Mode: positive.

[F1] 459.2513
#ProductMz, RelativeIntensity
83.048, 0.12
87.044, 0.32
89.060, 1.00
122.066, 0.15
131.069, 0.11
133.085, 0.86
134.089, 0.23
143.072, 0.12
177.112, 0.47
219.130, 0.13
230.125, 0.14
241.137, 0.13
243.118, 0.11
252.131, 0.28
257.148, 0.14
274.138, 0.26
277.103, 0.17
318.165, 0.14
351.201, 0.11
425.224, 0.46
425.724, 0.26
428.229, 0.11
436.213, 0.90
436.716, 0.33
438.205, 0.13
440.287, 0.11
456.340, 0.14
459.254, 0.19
Low-mass fragments fit 89.060 C4H9O2+, 87.044 C4H7O2+. Retention 3.3 min.

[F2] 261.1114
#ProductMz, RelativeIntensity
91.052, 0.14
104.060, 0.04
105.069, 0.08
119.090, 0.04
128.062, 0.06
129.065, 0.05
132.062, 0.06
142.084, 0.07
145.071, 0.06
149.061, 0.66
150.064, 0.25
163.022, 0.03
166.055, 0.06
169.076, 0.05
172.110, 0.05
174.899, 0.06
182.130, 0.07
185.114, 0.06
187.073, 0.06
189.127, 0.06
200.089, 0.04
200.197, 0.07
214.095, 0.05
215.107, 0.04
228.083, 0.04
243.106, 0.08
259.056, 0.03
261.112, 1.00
Ion formula probably C15H17O4+. A better scan would help confirm this. Retention 3.6 min.

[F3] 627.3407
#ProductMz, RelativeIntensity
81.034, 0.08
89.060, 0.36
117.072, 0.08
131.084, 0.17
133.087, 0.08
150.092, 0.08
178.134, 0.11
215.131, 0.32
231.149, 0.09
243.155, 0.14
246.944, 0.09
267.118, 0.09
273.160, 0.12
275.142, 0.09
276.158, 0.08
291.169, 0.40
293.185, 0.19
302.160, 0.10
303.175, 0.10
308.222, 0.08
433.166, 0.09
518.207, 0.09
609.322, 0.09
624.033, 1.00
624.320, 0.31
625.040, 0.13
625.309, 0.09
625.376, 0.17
Ion formula probably C33H47N4O8+. A better scan would help confirm this. Retention 4.0 min.

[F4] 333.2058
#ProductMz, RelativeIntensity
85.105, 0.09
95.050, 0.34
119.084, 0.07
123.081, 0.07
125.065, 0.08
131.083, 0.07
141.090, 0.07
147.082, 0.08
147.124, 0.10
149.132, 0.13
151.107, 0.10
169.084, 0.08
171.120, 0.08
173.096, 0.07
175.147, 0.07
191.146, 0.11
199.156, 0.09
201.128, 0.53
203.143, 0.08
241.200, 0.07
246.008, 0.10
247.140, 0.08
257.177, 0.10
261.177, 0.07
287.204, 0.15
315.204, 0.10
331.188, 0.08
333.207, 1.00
Tentatively Marrubiin, CC1CC2OC(=O)C3(C)CCCC(C)(C23)C1(O)CCc1ccoc1 (C20H28O4, [M+H]+). Retention 4.3 min.

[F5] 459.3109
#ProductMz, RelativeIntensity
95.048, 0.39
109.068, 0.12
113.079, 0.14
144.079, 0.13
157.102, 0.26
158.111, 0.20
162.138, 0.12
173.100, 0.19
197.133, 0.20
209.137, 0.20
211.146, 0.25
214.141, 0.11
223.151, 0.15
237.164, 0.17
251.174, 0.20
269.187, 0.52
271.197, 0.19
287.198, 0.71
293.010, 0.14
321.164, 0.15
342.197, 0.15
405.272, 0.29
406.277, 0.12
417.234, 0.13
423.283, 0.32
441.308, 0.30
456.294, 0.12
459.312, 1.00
Ion formula probably C28H43O5+. Retention 4.4 min.

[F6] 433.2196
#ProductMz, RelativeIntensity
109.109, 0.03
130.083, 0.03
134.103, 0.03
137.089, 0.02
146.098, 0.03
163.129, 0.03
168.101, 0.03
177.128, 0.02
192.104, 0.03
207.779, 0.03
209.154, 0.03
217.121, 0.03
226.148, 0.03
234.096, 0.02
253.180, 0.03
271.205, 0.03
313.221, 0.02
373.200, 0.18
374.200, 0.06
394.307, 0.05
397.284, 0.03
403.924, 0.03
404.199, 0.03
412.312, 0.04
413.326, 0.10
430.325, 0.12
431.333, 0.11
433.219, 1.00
Ion formula probably C22H34NaO7+. Retention 4.5 min.

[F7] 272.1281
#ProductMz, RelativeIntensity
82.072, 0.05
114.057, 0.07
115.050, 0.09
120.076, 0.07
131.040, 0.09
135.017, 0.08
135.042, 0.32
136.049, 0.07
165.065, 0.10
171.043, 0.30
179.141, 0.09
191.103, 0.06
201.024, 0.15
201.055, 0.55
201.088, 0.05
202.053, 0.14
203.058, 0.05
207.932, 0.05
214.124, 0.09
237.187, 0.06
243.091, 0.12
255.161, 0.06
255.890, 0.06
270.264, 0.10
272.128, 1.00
The ion is C16H18NO3+. Retention 4.6 min.

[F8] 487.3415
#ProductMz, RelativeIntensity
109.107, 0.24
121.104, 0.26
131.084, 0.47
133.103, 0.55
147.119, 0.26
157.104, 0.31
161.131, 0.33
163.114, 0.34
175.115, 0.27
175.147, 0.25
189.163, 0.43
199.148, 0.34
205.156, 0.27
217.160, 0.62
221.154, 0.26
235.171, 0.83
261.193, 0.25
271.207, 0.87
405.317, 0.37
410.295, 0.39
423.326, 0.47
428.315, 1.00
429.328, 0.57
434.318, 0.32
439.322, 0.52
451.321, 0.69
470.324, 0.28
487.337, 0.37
The ion is C30H47O5+. Retention 4.6 min.

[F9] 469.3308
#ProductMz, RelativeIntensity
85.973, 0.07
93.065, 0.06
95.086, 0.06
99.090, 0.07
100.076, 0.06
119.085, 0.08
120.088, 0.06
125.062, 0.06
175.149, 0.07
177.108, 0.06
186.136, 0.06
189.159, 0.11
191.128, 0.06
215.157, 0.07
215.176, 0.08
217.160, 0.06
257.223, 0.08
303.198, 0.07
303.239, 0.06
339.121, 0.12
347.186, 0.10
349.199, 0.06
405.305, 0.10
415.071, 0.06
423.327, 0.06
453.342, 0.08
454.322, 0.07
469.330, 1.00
Ion formula probably C30H45O4+. Retention 4.6 min.

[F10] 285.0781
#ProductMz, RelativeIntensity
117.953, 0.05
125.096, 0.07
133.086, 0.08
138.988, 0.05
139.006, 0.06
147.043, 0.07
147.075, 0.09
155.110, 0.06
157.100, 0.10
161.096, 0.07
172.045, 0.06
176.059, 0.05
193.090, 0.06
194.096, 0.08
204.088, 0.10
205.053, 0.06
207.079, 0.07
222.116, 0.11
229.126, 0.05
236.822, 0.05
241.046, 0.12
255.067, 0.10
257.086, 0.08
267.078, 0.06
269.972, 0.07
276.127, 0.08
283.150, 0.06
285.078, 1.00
Ion formula probably C16H14ClN2O+. A better scan would help confirm this. Retention 4.6 min.

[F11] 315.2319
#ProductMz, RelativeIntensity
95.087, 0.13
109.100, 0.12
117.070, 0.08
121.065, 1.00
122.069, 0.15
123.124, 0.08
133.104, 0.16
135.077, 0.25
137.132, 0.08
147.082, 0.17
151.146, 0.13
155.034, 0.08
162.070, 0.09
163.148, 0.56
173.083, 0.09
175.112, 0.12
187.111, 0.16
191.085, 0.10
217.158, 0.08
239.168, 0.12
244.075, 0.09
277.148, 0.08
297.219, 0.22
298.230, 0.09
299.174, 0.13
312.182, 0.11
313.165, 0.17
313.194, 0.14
Likely formula C21H30O2 ([M+H]+, ion C21H31O2+). Retention 4.9 min.

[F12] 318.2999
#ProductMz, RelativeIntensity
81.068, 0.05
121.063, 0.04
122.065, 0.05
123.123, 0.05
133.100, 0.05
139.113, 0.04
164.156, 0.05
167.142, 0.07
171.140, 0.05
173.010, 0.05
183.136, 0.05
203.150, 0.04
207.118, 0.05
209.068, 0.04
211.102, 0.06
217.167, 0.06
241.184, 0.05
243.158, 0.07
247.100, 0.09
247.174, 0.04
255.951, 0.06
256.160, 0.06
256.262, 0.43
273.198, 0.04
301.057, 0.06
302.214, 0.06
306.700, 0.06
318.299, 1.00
The ion is C18H40NO3+. Retention 4.9 min.

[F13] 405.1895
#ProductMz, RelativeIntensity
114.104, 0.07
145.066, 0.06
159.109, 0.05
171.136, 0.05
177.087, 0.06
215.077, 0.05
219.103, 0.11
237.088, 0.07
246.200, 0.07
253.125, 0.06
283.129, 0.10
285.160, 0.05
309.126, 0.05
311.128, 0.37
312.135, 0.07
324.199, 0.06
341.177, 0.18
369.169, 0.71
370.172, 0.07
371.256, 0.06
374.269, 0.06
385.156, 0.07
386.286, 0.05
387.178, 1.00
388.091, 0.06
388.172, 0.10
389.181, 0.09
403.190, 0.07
Ion formula probably C22H29O7+. This spectrum alone may not be enough to confirm it. (p = 0.57). Retention 4.9 min.
Peak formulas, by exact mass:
- 387.178: C22H27O6+
- 369.169: C22H25O5+
- 311.128: C19H19O4+
- 219.103: C13H15O3+
- 145.066: C10H9O+

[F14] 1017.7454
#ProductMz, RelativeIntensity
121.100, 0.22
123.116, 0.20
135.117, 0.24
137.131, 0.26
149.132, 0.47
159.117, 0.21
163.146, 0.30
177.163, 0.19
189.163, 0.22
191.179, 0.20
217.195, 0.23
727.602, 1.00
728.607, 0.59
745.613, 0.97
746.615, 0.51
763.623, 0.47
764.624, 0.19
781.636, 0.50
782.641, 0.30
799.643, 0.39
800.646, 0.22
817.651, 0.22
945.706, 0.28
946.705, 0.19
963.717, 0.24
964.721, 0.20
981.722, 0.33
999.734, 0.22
Mass differences fit H2O to 999.734, 2 H2O to 981.722, 3 H2O to 963.717. Low-mass fragments fit 159.117 C12H15+, 149.132 C11H17+, 135.117 C10H15+, 123.116 C9H15+. Retention 5.0 min.

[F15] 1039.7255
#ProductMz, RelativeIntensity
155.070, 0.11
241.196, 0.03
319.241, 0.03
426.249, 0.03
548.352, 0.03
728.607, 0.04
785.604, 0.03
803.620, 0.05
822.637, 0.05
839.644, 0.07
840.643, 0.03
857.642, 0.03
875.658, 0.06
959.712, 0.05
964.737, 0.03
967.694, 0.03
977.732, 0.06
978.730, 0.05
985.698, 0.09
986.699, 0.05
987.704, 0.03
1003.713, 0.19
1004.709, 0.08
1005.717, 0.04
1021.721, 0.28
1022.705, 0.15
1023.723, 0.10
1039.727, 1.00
Mass differences fit 3 H2O to 985.698. Retention 5.0 min.

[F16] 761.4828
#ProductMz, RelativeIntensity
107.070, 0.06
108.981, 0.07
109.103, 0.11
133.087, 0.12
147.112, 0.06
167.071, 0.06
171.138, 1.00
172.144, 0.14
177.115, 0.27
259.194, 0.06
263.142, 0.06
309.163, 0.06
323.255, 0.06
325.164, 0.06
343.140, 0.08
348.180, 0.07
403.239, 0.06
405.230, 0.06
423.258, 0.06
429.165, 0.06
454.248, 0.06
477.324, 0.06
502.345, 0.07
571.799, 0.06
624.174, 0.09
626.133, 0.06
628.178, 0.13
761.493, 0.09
Low-mass fragments fit 147.112 C6H15N2O2+, 133.087 C6H13O3+, 107.070 C4H11O3+. Retention 5.0 min.

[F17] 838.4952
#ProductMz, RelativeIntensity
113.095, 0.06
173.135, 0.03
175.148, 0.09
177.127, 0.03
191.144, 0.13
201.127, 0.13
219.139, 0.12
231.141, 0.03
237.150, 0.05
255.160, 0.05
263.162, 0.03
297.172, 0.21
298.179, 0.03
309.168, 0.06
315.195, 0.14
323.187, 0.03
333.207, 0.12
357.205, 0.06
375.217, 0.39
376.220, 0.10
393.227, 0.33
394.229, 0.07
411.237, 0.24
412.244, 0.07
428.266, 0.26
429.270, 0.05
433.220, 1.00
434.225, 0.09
Ion formula probably C44H72NO14+. (p = 0.50). Retention 5.1 min.
Peak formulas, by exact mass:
- 433.220: C24H33O7+
- 428.266: C22H38NO7+
- 411.237: C22H35O7+
- 393.227: C22H33O6+
- 375.217: C22H31O5+
- 357.205: C22H29O4+
- 333.207: C20H29O4+
- 315.195: C20H27O3+
- 309.168: C17H25O5+
- 297.172: C19H23NO2+•
- 255.160: C14H23O4+
- 201.127: C14H17O+
- 191.144: C13H19O+
- 175.148: C13H19+
- 113.095: C7H13O+

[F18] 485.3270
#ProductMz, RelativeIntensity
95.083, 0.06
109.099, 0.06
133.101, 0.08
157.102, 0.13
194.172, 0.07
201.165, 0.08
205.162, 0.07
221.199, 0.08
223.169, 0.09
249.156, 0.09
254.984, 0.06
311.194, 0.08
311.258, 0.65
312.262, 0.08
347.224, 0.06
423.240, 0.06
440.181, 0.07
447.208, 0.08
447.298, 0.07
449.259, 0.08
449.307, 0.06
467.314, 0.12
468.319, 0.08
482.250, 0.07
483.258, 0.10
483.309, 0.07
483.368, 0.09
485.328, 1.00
The ion is C30H45O5+. Retention 5.3 min.

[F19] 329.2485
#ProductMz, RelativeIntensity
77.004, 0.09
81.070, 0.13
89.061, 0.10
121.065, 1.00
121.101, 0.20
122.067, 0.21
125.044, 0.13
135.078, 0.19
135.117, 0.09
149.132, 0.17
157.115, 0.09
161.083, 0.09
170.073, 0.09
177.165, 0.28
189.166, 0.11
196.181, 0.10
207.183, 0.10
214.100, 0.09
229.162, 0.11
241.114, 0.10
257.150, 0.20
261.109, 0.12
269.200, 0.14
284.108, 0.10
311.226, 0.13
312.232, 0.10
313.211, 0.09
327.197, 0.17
Ion formula probably C22H33O2+. Retention 5.3 min.

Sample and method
Organism or sample type: Homo sapiens
Mass spectrometer: maXis impact HD
Preparation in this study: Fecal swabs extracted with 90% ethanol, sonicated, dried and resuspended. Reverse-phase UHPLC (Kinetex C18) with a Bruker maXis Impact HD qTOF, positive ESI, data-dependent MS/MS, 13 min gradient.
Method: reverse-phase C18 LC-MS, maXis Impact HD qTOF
Extract: 90% ethanol-water
Material: stool (fecal swab)
Dataset: American Gut Phase 1 - Metabolomics
Keywords: human, stool, fecal, metabolome
